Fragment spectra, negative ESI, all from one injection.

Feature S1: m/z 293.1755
strong (>30%): 293.1752 [C17H25O4- (precursor)] 193.1595 [C13H21O-] 249.1862 [C16H25O2-] 231.2408 200.0254
Assignment: Likely formula C17H26O4 ([M-H]-, ion C17H25O4-). Retention 11.9 min. Collision energy 30.

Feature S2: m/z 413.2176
strong (>30%): 59.0139 [C2H3O2-]
medium (5-30%): 395.3188 275.1145 [C12H19O7-] 297.9958
Assignment: Ion formula probably C21H33O8-. The spectrum may be mixed. Retention 11.9 min. Collision energy 30.

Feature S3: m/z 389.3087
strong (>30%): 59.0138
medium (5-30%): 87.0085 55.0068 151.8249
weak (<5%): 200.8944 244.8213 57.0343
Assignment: Ranked ion formulas (unconfirmed): C22H45O3S- 0.35. The spectrum may be mixed. Retention 11.9 min. Collision energy 30.

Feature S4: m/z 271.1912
strong (>30%): 271.1925 [C15H27O4- (precursor)] 59.0138 [C2H3O2-] 87.0090 [C3H3O3-] 73.0295 [C3H5O2-]
medium (5-30%): 121.8321 174.8279 140.0339
Assignment: Ion formula probably C15H27O4-. The spectrum may be mixed. Retention 11.9 min. Collision energy 30.

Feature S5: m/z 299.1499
strong (>30%): 59.0138 [C2H3O2-] 299.1501 [C15H23O6- (precursor)] 87.0089 [C3H3O3-]
medium (5-30%): 281.2149 140.8854 214.1769
Assignment: Ion formula probably C15H23O6-. The spectrum may be mixed. Retention 11.9 min. Collision energy 30.

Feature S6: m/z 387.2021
strong (>30%): 59.0137 [C2H3O2-]
medium (5-30%): 387.2025 [C19H31O8- (precursor)] 57.0347 [C3H5O-] 76.0630 80.9423
Assignment: Ion formula probably C19H31O8-. The spectrum may be mixed. Retention 11.9 min. Collision energy 30.

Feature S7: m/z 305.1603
strong (>30%): 59.0138 [C2H3O2-] 141.0170
medium (5-30%): 113.0612 [C6H9O2-] 97.0662 [C6H9O-] 77.0421 200.1129 105.1127
Assignment: The ion is C14H25O7-. This scan alone may not settle the call. Retention 11.9 min. Collision energy 30.

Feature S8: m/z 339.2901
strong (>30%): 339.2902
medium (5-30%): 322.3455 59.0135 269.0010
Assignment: Ion formula probably C21H39O3-. The spectrum may be mixed. Retention 11.9 min. Collision energy 30.

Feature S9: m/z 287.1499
strong (>30%): 59.0138 [C2H3O2-]
medium (5-30%): 227.9742 203.9742 185.9633
weak (<5%): 269.1700 79.0227 228.9834 272.8115
Assignment: Ion formula probably C14H23O6-. The spectrum may be mixed. Retention 11.9 min. Collision energy 30.

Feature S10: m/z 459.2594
strong (>30%): 59.0138 [C2H3O2-]
medium (5-30%): 53.9036 375.6665 129.8563
Assignment: Ion formula probably C23H39O9-. This scan alone may not settle the call. The spectrum may be mixed. Retention 11.9 min. Collision energy 30.

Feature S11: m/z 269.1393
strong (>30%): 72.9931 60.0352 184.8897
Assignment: Ion formula probably C14H21O5-. The spectrum may be mixed. Retention 11.9 min. Collision energy 30.

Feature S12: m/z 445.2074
strong (>30%): 59.0139 [C2H3O2-]
medium (5-30%): 188.1895 96.0472 326.8687 371.6782 339.9766
Assignment: Ion formula probably C21H33O10-. This scan alone may not settle the call. The spectrum may be mixed. Retention 11.9 min. Collision energy 30.

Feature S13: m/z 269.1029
strong (>30%): 72.9929 [C2HO3-] 99.0456 [C5H7O2-]
Assignment: Ion formula probably C13H17O6-. The spectrum may be mixed. Retention 11.9 min. Collision energy 30.

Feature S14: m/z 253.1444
strong (>30%): 209.1552 [C13H21O2-]
medium (5-30%): 105.0991 72.9459
Assignment: Likely formula C14H22O4 ([M-H]-, ion C14H21O4-). The spectrum may be mixed. Retention 11.9 min. Collision energy 30.
Possible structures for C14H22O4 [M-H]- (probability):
  C=C1C(=O)OC(CCCCCCCC)C1C(=O)O 0.26
  4-methyl-2-octyl-5-oxo-2H-furan-3-carboxylic acid, CCCCCCCCC1OC(=O)C(C)=C1C(=O)O 0.03
  other 0.71

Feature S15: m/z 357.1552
strong (>30%): 59.0140 [C2H3O2-] 143.0722 [C7H11O3-] 87.0086 [C3H3O3-]
medium (5-30%): 218.8024
Assignment: Ion formula probably C17H25O8-. The spectrum may be mixed. Retention 11.9 min. Collision energy 30.

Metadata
Source: Caenorhabditis elegans
MS platform: Thermo Orbitrap ID-X Tribrid
Time: day 1 adult
Genotype: osm-8(dr170) mutant
Medium: NGM plates with OP50, 51 mM NaCl
Material: whole worms (day 1 adults)
Method: negative mode lipidomics, C18
Sample: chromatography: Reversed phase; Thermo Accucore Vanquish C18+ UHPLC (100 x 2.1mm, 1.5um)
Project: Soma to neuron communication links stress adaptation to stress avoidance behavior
